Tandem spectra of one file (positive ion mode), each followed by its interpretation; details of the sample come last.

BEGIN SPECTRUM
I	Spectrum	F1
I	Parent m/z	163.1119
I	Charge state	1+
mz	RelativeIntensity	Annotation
105.034	100.0	C7H5O+ (C4H10 lost)
107.049	14.9	C7H7O+ (C4H8 lost)
113.964	14.7
116.966	7.4
121.065	81.2	C8H9O+ (C3H6 lost)
131.974	5.2
135.081	13.4	C9H11O+ (C2H4 lost)
139.982	23.2
140.029	4.0
163.112	48.4	C11H15O+ precursor
END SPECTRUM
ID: Composition C11H15O+; not identified further. This scan alone may not settle the call. Retention 4.2 min.

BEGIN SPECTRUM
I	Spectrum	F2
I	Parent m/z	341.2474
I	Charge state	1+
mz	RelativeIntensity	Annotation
107.086	8.2	C8H11+
147.117	8.5	C11H15+
159.117	9.2	C12H15+
171.117	10.9	C13H15+
173.132	8.6	C13H17+
185.132	8.6	C14H17+
213.164	12.3	C16H21+
281.225	15.0
323.238	11.6	C23H31O+ (H2O lost)
341.248	100.0	C23H33O2+ precursor
END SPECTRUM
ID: C23H33O2+; most likely C23H36O4 as [M+H-2H2O]+. No structure assigned. Class: Steroids and steroid derivatives. Retention 4.5 min.
Candidates for C23H36O4 [M+H-2H2O]+, with the chance of each: CC(CC(=O)O)C1CCC2C3C=CC4CC(O)CCC4(C)C3CC(O)C12C: 8%; CC(CC(=O)O)C1C=CC2C3C(O)CC4CC(O)CCC4(C)C3CCC12C (in silico): 5%; something else: 87%

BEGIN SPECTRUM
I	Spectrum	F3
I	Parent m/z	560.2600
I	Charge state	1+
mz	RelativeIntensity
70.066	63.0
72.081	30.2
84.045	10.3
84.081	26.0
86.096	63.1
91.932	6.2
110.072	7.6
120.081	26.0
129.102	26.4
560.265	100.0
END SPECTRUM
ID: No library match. Ranked ion formulas (unconfirmed): C28H38N3O9+ 0.28. Low-mass fragments fit 129.102 C6H13N2O+, 120.081 C8H10N+, 110.072 C5H8N3+, 86.096 C5H12N+, 84.081 C5H10N+, 84.045 C4H6NO+, 72.081 C4H10N+, 70.066 C4H8N+. Often a marker: 120.081 (phenylalanine immonium), 86.096 (leucine or isoleucine immonium), 84.081 (lysine or pipecolate immonium); isomers are possible. Retention 3.8 min.

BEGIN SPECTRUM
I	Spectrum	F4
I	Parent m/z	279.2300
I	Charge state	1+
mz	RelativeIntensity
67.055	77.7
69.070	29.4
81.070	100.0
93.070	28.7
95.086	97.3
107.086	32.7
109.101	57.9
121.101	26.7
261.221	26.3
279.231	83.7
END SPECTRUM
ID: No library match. Formula: undetermined. Losses from the precursor: H2O to 261.221. Low-mass fragments fit 121.101 C9H13+, 109.101 C8H13+, 95.086 C7H11+, 93.070 C7H9+, 69.070 C5H9+, 67.055 C5H7+. Retention 4.3 min.

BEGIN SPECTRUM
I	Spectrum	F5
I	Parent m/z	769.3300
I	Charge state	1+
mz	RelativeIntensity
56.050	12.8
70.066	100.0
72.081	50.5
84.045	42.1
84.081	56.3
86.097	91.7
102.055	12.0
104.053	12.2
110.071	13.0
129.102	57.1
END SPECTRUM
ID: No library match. Formula: undetermined. Low-mass fragments fit 129.102 C6H13N2O+, 110.071 C5H8N3+, 102.055 C4H8NO2+, 86.097 C5H12N+, 84.081 C5H10N+, 84.045 C4H6NO+, 72.081 C4H10N+, 70.066 C4H8N+, 56.050 C3H6N+. Often a marker: 86.097 (leucine or isoleucine immonium), 84.081 (lysine or pipecolate immonium), 84.045 (glutamate or glutamine fragment); isomers are possible. Retention 4.5 min.

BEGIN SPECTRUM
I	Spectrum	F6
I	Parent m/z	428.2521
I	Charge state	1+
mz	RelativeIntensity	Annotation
53.084	3.1
70.066	8.4	C4H8N+
72.081	6.5	C4H10N+
86.097	19.8	C5H12N+
96.879	3.3
120.082	3.8	C8H10N+
129.103	3.2	C6H13N2O+
256.789	3.6
270.820	3.7
428.252	100.0	C22H35N3NaO4+ precursor
END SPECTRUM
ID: C22H35N3NaO4+; most likely C22H35N3O4 as [M+Na]+. No structure assigned. Class: Polypeptides. This ion alone may not settle the call. Retention 3.9 min.

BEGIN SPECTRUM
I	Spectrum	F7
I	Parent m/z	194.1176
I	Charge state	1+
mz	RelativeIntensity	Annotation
58.066	20.2	C3H8N+
107.049	2.6
135.044	68.0	C8H7O2+ (C3H9N lost)
194.118	100.0	C11H16NO2+ precursor
END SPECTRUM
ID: Tentatively (4-carboxyphenyl)methyl-trimethylazanium, C[N+](C)(C)Cc1ccc(C(=O)O)cc1 (C11H16NO2, [M]+). Retention 3.9 min.
Candidates for C11H16NO2 [M]+, with the chance of each: (4-carboxyphenyl)methyl-trimethylazanium, C[N+](C)(C)Cc1ccc(C(=O)O)cc1: 58%; (3-carboxyphenyl)methyl-trimethylazanium, C[N+](C)(C)Cc1cccc(C(=O)O)c1: 6%; something else: 36%

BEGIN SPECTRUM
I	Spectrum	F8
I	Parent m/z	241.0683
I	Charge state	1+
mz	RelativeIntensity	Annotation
51.984	3.5
57.960	4.4
159.066	40.3	C7H11O4+ (C2H3NaO2 lost)
181.048	100.0	C7H10NaO4+ (C2H4O2 lost)
241.069	63.3	C9H14NaO6+ precursor
END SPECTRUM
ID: [M+Na]+ of C9H14O6; probably triacetin, CC(=O)OCC(COC(C)=O)OC(C)=O or a near isomer. Retention 3.8 min.
Candidates for C9H14O6 [M+Na]+, with the chance of each: triacetin, CC(=O)OCC(COC(C)=O)OC(C)=O: 44%; dimethyl 3-acetyloxypentanedioate, COC(=O)CC(CC(=O)OC)OC(C)=O: 5%; something else: 51%

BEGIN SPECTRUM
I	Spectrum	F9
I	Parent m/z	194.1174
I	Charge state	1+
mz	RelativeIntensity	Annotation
58.066	22.6	C3H8N+
107.049	3.8	C7H7O+ (C4H9NO lost)
135.044	74.4	C8H7O2+ (C3H9N lost)
194.118	100.0	C11H16NO2+ precursor
END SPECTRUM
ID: Tentatively (4-carboxyphenyl)methyl-trimethylazanium, C[N+](C)(C)Cc1ccc(C(=O)O)cc1 (C11H16NO2, [M]+). Retention 4.4 min.
Candidates for C11H16NO2 [M]+, with the chance of each: (4-carboxyphenyl)methyl-trimethylazanium, C[N+](C)(C)Cc1ccc(C(=O)O)cc1: 58%; (3-carboxyphenyl)methyl-trimethylazanium, C[N+](C)(C)Cc1cccc(C(=O)O)c1: 6%; something else: 36%

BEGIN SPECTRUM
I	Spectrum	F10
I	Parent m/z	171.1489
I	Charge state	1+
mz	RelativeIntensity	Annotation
55.055	9.4	C4H7+
72.045	78.0	C3H6NO+ (C6H13N lost)
83.086	21.0	C6H11+ (C3H8N2O lost)
89.071	100.0	C3H9N2O+ (C6H10 lost)
93.058	2.8
107.950	5.1
125.961	5.9
130.966	9.5
148.977	18.3
171.149	92.7	C9H19N2O+ precursor
END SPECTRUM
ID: C9H19N2O+; most likely C9H18N2O as [M+H]+. No structure assigned. Retention 4.1 min.
Candidates for C9H18N2O [M+H]+, with the chance of each: 3-Cyclohexyl-1,1-dimethylurea, CN(C)C(=O)NC1CCCCC1: 28%; something else: 72%

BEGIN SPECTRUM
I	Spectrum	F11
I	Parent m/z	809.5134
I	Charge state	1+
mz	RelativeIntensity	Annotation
70.066	100.0	C4H8N+
72.081	26.5	C4H10N+
84.081	18.2	C5H10N+
86.097	76.1	C5H12N+
143.118	18.0	C7H15N2O+
183.150	49.7	C10H19N2O+
211.144	36.5	C11H19N2O2+
229.155	68.6	C11H21N2O3+
298.176	46.1	C14H24N3O4+
316.188	18.4
END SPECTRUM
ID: [M+H]+ of C39H68N8O10; a weak lead is CCC(C)C(NC(=O)C(N)CO)C(=O)NC(C(=O)N1CCCC1C(=O)NCC(=O)NC(CC(C)C)C(=O)N1CCCC1C(=O)NC(CC(C)C)C(=O)O)C(C)CC or something close to it. Retention 3.9 min.

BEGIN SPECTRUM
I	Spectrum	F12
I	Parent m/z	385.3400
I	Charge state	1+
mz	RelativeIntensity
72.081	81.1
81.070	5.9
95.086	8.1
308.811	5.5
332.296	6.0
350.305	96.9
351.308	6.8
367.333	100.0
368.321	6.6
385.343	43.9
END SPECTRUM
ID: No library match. Formula: undetermined. Low-mass fragments fit 95.086 C7H11+, 81.070 C6H9+, 72.081 C4H10N+. Retention 4.8 min.

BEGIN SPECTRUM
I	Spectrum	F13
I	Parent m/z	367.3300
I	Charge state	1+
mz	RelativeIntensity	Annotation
55.055	6.6	C4H7+
72.081	51.0	C4H10N+
81.070	8.3	C6H9+
93.070	8.8	C7H9+
109.101	6.6	C8H13+
204.771	6.1
312.848	6.4
350.305	84.2	C22H40NO2+ (NH3 lost)
351.308	5.9
367.332	100.0	C22H43N2O2+ precursor
END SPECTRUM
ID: Tentatively the lipid FA 18:2;O amide of putrescine (C22H42N2O2, [M+H]+). Retention 4.8 min.

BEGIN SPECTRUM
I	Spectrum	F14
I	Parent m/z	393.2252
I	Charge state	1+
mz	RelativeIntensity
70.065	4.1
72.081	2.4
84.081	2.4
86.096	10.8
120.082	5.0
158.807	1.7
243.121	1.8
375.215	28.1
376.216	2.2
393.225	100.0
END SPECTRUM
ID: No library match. Formula: undetermined. Losses from the precursor: H2O to 375.215. Low-mass fragments fit 120.082 C8H10N+, 86.096 C5H12N+, 84.081 C5H10N+, 72.081 C4H10N+, 70.065 C4H8N+. Often a marker: 120.082 (phenylalanine immonium), 86.096 (leucine or isoleucine immonium); isomers are possible. Retention 3.8 min.

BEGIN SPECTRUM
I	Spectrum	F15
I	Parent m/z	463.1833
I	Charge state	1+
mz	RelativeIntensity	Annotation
81.070	5.9	C6H9+
86.097	5.8	C5H12N+
126.022	52.6
159.117	14.1	C12H15+
199.149	6.2	C15H19+
208.064	12.5	C13H8N2O+•
213.164	6.1	C16H21+
319.243	11.0
337.253	15.9
463.185	100.0	C24H28N2NaO6+ precursor
END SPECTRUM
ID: Tentatively Diferuloyl putrescine, COc1cc(C=CC(=O)NCCCCNC(=O)C=Cc2ccc(O)c(OC)c2)ccc1O (C24H28N2O6, [M+Na]+). This scan alone may not settle the call. Retention 4.1 min.
Candidates for C24H28N2O6 [M+Na]+, with the chance of each: Diferuloyl putrescine, COc1cc(C=CC(=O)NCCCCNC(=O)C=Cc2ccc(O)c(OC)c2)ccc1O: 60%; COc1ccc(C=CC(=O)NCCCCNC(=O)C=Cc2ccc(OC)c(O)c2)cc1O: 4%; something else: 36%

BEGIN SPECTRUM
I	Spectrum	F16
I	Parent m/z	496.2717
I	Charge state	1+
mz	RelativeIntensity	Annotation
70.065	32.4	C4H8N+
72.081	12.5	C4H10N+
84.081	17.5	C5H10N+
86.097	41.8	C5H12N+
110.071	18.7
126.022	100.0	C2H8NO3S+
129.102	16.5
130.065	7.5	C9H8N+
335.236	15.5	C24H31O+
353.249	17.3	C24H33O2+
END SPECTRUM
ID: C26H42NO6S+; most likely C26H41NO6S as [M+H]+. No structure assigned. Class: Steroids and steroid derivatives. Retention 3.9 min.

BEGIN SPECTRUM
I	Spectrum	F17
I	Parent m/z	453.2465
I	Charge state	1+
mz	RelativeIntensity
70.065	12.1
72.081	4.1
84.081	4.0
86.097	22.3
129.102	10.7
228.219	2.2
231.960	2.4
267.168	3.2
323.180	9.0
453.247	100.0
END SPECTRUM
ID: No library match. Formula: undetermined. Low-mass fragments fit 129.102 C6H13N2O+, 86.097 C5H12N+, 84.081 C5H10N+, 72.081 C4H10N+, 70.065 C4H8N+. Often a marker: 86.097 (leucine or isoleucine immonium), 84.081 (lysine or pipecolate immonium), 70.065 (proline immonium); isomers are possible. Retention 3.9 min.

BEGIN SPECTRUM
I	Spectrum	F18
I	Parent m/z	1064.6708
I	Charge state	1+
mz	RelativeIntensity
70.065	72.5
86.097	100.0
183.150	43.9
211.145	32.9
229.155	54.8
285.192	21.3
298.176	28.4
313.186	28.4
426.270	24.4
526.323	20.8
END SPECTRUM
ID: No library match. Formula: undetermined. Low-mass fragments fit 86.097 C5H12N+, 70.065 C4H8N+. Often a marker: 86.097 (leucine or isoleucine immonium), 70.065 (proline immonium); isomers are possible. Retention 4.0 min.

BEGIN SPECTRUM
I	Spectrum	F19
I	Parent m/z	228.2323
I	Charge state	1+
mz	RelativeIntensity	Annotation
66.938	4.4
67.055	5.6	C5H7+
70.066	11.5	C4H8N+
71.086	6.1	C5H11+
109.101	10.7	C8H13+
113.879	5.1
157.101	4.6
178.863	6.3
228.232	100.0	C14H30NO+ precursor
END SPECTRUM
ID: C14H30NO+; most likely C14H29NO as [M+H]+. No structure assigned. Retention 4.2 min.
Candidates for C14H29NO [M+H]+, with the chance of each: Tetradecanamide, CCCCCCCCCCCCCC(N)=O: 48%; 2,2-diethyl-N-methyl-3-pentan-2-yloxycyclobutan-1-amine, CCCC(C)OC1CC(NC)C1(CC)CC: 4%; something else: 48%

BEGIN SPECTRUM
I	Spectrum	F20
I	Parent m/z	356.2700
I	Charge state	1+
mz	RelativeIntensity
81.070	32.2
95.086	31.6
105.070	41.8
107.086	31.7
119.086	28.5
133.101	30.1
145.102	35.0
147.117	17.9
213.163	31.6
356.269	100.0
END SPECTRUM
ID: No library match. Ranked ion formulas (unconfirmed): C22H34N3O+ 0.37. Low-mass fragments fit 147.117 C11H15+, 145.102 C11H13+, 133.101 C10H13+, 119.086 C9H11+, 107.086 C8H11+, 105.070 C8H9+, 95.086 C7H11+, 81.070 C6H9+. Retention 4.3 min.

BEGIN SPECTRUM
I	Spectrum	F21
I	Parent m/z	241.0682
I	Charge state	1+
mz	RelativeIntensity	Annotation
159.065	40.5	C7H11O4+ (C2H3NaO2 lost)
181.047	100.0	C7H10NaO4+ (C2H4O2 lost)
241.069	67.4	C9H14NaO6+ precursor
END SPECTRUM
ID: Tentatively triacetin, CC(=O)OCC(COC(C)=O)OC(C)=O (C9H14O6, [M+Na]+). Class: Glycerolipids. Retention 4.3 min.
Candidates for C9H14O6 [M+Na]+, with the chance of each: triacetin, CC(=O)OCC(COC(C)=O)OC(C)=O: 69%; something else: 31%

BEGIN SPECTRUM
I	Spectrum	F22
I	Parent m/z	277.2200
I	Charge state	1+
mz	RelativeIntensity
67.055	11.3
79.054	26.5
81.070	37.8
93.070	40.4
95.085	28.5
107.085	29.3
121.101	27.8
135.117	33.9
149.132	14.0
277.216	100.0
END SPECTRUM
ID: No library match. Ranked ion formulas (unconfirmed): C15H33O2S+ 0.13. Low-mass fragments fit 67.055 C5H7+. Retention 4.3 min.

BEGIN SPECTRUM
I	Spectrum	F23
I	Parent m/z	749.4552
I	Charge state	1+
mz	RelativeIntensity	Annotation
70.066	100.0	C4H8N+
72.081	33.5	C4H10N+
84.045	10.6	C4H6NO+
84.081	35.6	C5H10N+
86.097	76.8	C5H12N+
110.072	10.3	C5H8N3+
120.081	21.4	C8H10N+
129.102	43.7	C6H13N2O+
155.082	6.4	C7H11N2O2+
621.652	6.8
END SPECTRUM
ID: Tentative composition C36H61N8O9+. This ion alone may not settle the call. Retention 3.7 min.

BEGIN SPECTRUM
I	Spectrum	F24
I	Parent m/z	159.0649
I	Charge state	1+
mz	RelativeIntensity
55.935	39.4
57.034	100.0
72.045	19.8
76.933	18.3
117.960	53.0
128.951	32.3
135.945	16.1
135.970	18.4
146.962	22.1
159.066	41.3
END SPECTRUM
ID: Tentative composition C7H11O4+. Possibly formed in the source. Retention 4.8 min.

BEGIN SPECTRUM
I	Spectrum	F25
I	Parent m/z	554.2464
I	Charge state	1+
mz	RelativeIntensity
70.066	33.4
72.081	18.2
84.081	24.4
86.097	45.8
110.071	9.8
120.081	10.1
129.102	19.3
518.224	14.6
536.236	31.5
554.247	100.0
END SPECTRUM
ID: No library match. Ranked ion formulas (unconfirmed): C27H37N3NaO8+ 0.33. Losses from the precursor: H2O to 536.236. Low-mass fragments fit 129.102 C6H13N2O+, 120.081 C8H10N+, 110.071 C5H8N3+, 86.097 C5H12N+, 84.081 C5H10N+, 72.081 C4H10N+, 70.066 C4H8N+. Often a marker: 120.081 (phenylalanine immonium), 110.071 (histidine immonium), 86.097 (leucine or isoleucine immonium); isomers are possible. Retention 3.7 min.

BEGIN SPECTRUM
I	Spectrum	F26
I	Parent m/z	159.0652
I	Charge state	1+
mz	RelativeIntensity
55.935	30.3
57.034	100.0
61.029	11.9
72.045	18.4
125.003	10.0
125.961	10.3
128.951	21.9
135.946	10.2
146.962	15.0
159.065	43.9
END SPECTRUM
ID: Tentative composition C7H11O4+. Retention 4.2 min.

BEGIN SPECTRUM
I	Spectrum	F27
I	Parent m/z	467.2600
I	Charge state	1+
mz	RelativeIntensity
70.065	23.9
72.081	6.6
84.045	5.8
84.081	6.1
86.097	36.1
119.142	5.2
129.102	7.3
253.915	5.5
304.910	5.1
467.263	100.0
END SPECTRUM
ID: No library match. Ranked ion formulas (unconfirmed): C20H39N2O10+ 0.38; C21H35N6O6+ 0.23. Low-mass fragments fit 129.102 C6H13N2O+, 86.097 C5H12N+, 84.081 C5H10N+, 84.045 C4H6NO+, 72.081 C4H10N+, 70.065 C4H8N+. Often a marker: 86.097 (leucine or isoleucine immonium), 84.081 (lysine or pipecolate immonium), 84.045 (glutamate or glutamine fragment); isomers are possible. Retention 4.0 min.

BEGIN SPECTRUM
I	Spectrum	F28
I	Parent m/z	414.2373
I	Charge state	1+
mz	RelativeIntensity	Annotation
70.066	16.8	C4H8N+
72.081	9.5	C4H10N+
84.081	2.8	C5H10N+
86.097	11.6	C5H12N+
120.081	2.0	C8H10N+
129.102	1.6	C6H13N2O+
134.922	1.5
169.134	2.7	C9H17N2O+
323.183	6.3
414.237	100.0	C23H32N3O4+ precursor
END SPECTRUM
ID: Tentative composition C23H32N3O4+. Possibly formed in the source. Retention 3.7 min.

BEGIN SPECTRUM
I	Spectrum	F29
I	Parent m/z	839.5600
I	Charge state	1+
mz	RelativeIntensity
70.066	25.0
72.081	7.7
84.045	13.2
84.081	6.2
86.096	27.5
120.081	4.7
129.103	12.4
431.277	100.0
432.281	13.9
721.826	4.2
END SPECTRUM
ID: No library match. Formula: undetermined. Low-mass fragments fit 129.103 C6H13N2O+, 86.096 C5H12N+, 84.081 C5H10N+, 84.045 C4H6NO+, 72.081 C4H10N+, 70.066 C4H8N+. Often a marker: 86.096 (leucine or isoleucine immonium), 70.066 (proline immonium); isomers are possible. Retention 4.6 min.

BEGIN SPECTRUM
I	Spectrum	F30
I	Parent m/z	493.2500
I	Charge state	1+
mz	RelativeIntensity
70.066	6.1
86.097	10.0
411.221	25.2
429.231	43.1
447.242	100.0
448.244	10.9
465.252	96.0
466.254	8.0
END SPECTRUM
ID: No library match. Formula: undetermined. Low-mass fragments fit 86.097 C5H12N+, 70.066 C4H8N+. Retention 4.4 min.

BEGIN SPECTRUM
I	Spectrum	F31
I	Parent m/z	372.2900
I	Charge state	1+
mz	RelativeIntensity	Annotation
86.097	100.0	C5H12N+
146.118	18.1	C7H16NO2+
199.181	34.6
211.150	2.1
227.176	11.6
259.202	7.6
340.112	2.2
END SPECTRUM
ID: Tentative composition C24H38NO2+. This ion alone may not settle the call. Retention 3.8 min.

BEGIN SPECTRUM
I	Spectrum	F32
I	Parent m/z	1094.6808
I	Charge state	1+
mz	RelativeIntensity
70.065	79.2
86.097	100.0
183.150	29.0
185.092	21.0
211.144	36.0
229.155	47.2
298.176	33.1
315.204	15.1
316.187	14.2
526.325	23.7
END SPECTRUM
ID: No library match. Formula: undetermined. Low-mass fragments fit 86.097 C5H12N+, 70.065 C4H8N+. Often a marker: 86.097 (leucine or isoleucine immonium), 70.065 (proline immonium); isomers are possible. Retention 4.0 min.

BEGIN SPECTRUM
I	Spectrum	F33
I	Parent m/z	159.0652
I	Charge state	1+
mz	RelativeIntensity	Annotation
55.935	26.5
57.034	100.0	C3H5O+
61.029	13.5	C2H5O2+ (C5H6O2 lost)
72.045	11.2
117.055	13.2	C5H9O3+ (C2H2O lost)
125.003	10.2
128.951	20.4
135.946	11.3
146.961	19.0
159.066	48.1	C7H11O4+ precursor
END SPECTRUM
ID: C7H11O4+; most likely C7H10O4 as [M+H]+. No structure assigned. Retention 3.7 min.
Candidates, with the chance of each: Glyceryl diacetate, CC(=O)OCC(CO)OC(C)=O as [M+H-H2O]+: 19%; (3-acetyloxy-2-hydroxypropyl) acetate, CC(=O)OCC(O)COC(C)=O as [M+H-H2O]+: 11%; 2-acetyloxyprop-1-enyl acetate, CC(=O)OC=C(C)OC(C)=O as [M+H]+: 7%; [(E)-3-acetyloxyprop-2-enyl] acetate, CC(=O)OC=CCOC(C)=O as [M+H]+: 5%; something else: 58%

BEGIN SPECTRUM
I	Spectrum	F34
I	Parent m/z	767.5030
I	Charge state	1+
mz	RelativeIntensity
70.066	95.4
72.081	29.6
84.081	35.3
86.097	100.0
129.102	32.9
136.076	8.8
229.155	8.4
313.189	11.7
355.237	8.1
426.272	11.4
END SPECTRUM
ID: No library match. Formula: undetermined. Low-mass fragments fit 136.076 C8H10NO+, 129.102 C6H13N2O+, 86.097 C5H12N+, 84.081 C5H10N+, 72.081 C4H10N+, 70.066 C4H8N+. Often a marker: 86.097 (leucine or isoleucine immonium), 84.081 (lysine or pipecolate immonium), 70.066 (proline immonium); isomers are possible. Retention 3.8 min.

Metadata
Species: Mus musculus
Instrument: Q Exactive
Material: stomach
Method: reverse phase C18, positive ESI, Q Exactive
Extract: methanol-water (1:1)
Project: ABX 3D Mouse Plates 1-16
Keywords: 3DMouse
Repository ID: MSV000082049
